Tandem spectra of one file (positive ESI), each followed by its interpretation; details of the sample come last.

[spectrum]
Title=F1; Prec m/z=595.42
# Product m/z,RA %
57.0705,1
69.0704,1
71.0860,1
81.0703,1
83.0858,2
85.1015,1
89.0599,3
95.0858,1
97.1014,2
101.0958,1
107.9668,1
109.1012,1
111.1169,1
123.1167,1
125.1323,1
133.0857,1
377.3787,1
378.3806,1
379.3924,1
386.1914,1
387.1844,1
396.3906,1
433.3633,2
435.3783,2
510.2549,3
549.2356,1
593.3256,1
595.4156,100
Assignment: Low-mass fragments fit 125.1323 C9H17+, 123.1167 C9H15+, 111.1169 C8H15+, 109.1012 C8H13+, 97.1014 C7H13+, 95.0858 C7H11+, 89.0599 C4H9O2+, 85.1015 C6H13+, 83.0858 C6H11+, 81.0703 C6H9+, 71.0860 C5H11+, 69.0704 C5H9+, 57.0705 C4H9+. No confident formula. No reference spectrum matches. Elutes at 1019 s.

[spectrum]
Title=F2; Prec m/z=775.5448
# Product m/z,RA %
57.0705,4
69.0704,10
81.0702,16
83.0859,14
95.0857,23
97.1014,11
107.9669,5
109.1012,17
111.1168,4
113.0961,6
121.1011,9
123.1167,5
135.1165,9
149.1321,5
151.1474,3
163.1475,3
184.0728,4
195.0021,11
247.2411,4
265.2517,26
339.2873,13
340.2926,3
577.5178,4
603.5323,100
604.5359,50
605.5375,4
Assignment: Low-mass fragments fit 149.1321 C11H17+, 135.1165 C10H15+, 121.1011 C9H13+, 109.1012 C8H13+, 97.1014 C7H13+, 95.0857 C7H11+, 83.0859 C6H11+, 81.0702 C6H9+, 69.0704 C5H9+. No confident formula. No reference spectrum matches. Elutes at 1012 s.

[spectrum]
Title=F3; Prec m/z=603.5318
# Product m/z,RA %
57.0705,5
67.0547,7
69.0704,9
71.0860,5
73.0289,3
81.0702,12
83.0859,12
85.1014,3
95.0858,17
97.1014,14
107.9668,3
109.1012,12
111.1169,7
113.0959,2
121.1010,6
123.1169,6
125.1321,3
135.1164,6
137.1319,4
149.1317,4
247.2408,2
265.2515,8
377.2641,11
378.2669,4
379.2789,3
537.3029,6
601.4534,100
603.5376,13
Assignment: Low-mass fragments fit 123.1169 C9H15+, 121.1010 C9H13+, 111.1169 C8H15+, 109.1012 C8H13+, 97.1014 C7H13+, 95.0858 C7H11+, 83.0859 C6H11+, 81.0702 C6H9+, 69.0704 C5H9+, 67.0547 C5H7+. No confident formula. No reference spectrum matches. Elutes at 1008 s.

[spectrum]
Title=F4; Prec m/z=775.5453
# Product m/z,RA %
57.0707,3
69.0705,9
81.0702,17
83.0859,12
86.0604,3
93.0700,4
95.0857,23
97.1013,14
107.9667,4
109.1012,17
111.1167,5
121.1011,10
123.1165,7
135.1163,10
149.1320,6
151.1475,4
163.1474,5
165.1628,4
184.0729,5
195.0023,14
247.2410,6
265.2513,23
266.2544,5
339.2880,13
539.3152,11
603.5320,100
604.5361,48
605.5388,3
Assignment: Low-mass fragments fit 123.1165 C9H15+, 121.1011 C9H13+, 111.1167 C8H15+, 109.1012 C8H13+, 97.1013 C7H13+, 95.0857 C7H11+, 83.0859 C6H11+, 81.0702 C6H9+, 69.0705 C5H9+. No confident formula. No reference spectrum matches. Elutes at 1045 s.

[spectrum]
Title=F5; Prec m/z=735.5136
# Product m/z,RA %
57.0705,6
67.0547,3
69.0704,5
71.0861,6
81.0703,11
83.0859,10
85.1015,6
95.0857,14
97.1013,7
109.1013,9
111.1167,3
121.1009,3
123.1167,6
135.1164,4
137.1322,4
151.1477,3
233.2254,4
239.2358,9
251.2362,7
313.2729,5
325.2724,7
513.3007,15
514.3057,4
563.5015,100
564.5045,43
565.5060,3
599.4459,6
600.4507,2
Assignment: Low-mass fragments fit 123.1167 C9H15+, 109.1013 C8H13+, 97.1013 C7H13+, 95.0857 C7H11+, 85.1015 C6H13+, 83.0859 C6H11+, 81.0703 C6H9+, 71.0861 C5H11+, 57.0705 C4H9+. No confident formula. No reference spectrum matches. Elutes at 1029 s.

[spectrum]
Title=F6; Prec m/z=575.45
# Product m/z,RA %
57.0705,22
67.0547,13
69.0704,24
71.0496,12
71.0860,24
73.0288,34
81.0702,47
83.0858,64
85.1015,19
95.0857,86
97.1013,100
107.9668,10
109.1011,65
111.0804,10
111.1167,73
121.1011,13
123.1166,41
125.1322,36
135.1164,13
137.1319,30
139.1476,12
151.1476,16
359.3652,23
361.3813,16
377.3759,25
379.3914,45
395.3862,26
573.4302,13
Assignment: Low-mass fragments fit 125.1322 C9H17+, 123.1166 C9H15+, 121.1011 C9H13+, 111.1167 C8H15+, 109.1011 C8H13+, 97.1013 C7H13+, 95.0857 C7H11+, 85.1015 C6H13+, 83.0858 C6H11+, 81.0702 C6H9+, 73.0288 C3H5O2+, 71.0860 C5H11+, 71.0496 C4H7O+, 69.0704 C5H9+, 67.0547 C5H7+, 57.0705 C4H9+. No confident formula. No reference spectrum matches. Elutes at 1034 s.

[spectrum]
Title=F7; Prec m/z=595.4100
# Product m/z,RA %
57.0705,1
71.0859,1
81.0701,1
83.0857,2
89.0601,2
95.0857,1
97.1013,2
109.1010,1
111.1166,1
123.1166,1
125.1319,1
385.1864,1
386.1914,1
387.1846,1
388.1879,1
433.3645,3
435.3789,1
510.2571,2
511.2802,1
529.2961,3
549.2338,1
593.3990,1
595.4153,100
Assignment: Low-mass fragments fit 123.1166 C9H15+, 111.1166 C8H15+, 109.1010 C8H13+, 97.1013 C7H13+, 95.0857 C7H11+, 89.0601 C4H9O2+, 83.0857 C6H11+, 81.0701 C6H9+, 71.0859 C5H11+, 57.0705 C4H9+. No confident formula. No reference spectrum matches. Elutes at 1025 s.

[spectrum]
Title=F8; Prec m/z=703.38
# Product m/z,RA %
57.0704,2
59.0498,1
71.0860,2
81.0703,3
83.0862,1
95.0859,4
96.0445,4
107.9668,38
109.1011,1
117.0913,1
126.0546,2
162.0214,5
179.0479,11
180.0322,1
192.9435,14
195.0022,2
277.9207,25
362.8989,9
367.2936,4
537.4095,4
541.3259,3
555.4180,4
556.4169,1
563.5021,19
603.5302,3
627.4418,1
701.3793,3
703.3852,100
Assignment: Low-mass fragments fit 96.0445 C5H6NO+, 95.0859 C7H11+, 81.0703 C6H9+. No confident formula. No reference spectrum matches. Elutes at 1031 s.

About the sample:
Species: Nostoc punctiforme
Mass spectrometer: Q Exactive
Preparation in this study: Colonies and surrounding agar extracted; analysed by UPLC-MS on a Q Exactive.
Strain: ATCC 29133 (PCC 73102)
Extract: colony and surrounding agar
Genotype: wild type
Data set: Nostoc punctiforme ATCC 29133
Repository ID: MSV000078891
